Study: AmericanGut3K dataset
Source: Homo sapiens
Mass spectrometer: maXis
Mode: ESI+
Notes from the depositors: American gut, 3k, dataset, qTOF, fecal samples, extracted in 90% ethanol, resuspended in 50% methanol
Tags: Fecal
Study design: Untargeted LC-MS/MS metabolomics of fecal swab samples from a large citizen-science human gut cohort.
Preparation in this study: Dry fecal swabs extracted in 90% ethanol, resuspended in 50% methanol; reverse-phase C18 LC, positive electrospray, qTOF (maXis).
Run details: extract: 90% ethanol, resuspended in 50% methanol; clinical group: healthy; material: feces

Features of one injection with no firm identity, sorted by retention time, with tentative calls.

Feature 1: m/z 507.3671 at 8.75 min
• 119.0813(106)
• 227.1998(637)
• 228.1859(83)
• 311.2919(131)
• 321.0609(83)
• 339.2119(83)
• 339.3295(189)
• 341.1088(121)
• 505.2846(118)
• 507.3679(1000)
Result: Formula: undetermined. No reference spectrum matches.

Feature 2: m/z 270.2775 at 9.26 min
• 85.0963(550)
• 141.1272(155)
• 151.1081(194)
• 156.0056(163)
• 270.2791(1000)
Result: Ion formula probably C17H36NO+. This scan alone may not settle the call.

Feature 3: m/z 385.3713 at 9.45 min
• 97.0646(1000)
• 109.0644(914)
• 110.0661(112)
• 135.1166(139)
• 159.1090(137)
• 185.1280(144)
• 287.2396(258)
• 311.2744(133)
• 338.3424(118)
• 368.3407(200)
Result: By mass alone: 135.1166 C10H15+. Formula: undetermined. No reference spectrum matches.
